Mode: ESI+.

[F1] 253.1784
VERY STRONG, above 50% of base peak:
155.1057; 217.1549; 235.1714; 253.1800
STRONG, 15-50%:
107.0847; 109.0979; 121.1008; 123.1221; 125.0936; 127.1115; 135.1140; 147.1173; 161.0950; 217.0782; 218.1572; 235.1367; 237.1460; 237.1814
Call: Tentative composition C15H25O3+. This scan alone may not settle the call. Some main peaks are unassigned, so the spectrum may be mixed. RT = 4.2 min

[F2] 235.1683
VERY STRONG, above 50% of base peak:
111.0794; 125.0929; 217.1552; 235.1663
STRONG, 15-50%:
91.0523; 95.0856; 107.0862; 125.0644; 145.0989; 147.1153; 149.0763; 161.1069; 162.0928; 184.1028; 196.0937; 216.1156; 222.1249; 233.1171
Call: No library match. Formula: undetermined. Fragments with one fitting formula: 161.1069 C10H13N2+, 107.0862 C8H11+, 95.0856 C7H11+. RT = 4.2 min

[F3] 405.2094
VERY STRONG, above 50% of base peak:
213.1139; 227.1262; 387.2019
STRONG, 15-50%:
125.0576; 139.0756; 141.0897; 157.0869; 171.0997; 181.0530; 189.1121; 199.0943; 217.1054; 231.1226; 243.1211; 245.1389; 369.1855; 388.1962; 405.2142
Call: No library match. Formula: undetermined. Fragments with one fitting formula: 157.0869 C8H13O3+. RT = 4.3 min

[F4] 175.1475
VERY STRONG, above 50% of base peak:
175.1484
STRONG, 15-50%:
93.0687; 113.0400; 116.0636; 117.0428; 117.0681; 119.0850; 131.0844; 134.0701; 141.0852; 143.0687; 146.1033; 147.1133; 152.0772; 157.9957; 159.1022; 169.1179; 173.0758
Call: Tentative composition C13H19+. This scan alone may not settle the call. Some main peaks are unassigned, so the spectrum may be mixed. RT = 4.3 min

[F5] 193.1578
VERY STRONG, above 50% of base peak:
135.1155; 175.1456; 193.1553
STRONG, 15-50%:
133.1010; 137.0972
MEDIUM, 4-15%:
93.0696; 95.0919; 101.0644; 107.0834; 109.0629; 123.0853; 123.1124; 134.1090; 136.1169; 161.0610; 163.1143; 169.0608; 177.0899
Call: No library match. Formula: undetermined. Fragments with one fitting formula: 133.1010 C10H13+, 93.0696 C7H9+. RT = 4.3 min

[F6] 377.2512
VERY STRONG, above 50% of base peak:
217.1433 [C11H21O4+]; 359.2435 [C19H35O6+]
STRONG, 15-50%:
97.1000; 125.0926; 143.1044; 360.2499
MEDIUM, 4-15%:
107.0832; 111.0811 [C7H11O+]; 134.0676; 144.1059; 195.1187; 209.1509; 213.1391; 267.1999; 285.2039; 359.1830; 361.2316; 362.2642
Call: Tentative composition C19H37O7+. This scan alone may not settle the call. Confidence 0.53. RT = 4.4 min

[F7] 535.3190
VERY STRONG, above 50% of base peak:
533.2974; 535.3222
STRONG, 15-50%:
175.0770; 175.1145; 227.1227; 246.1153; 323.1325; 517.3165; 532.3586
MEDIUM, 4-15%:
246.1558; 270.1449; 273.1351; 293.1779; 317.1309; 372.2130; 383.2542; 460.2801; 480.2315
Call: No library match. Formula: undetermined. RT = 4.5 min

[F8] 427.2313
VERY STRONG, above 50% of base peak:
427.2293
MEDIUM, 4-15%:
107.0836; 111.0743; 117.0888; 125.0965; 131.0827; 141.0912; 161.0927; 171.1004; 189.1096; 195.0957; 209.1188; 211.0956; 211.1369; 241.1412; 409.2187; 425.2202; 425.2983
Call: Tentative composition C20H36NaO8+. RT = 4.5 min

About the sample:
Listed for the study as a whole: Homo sapiens, environmental samples
Mass spectrometer: maXis
Preparation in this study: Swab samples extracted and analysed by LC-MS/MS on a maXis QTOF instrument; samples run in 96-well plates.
Material: house floor surface
Dataset: Amazon skin and environmental samples
MassIVE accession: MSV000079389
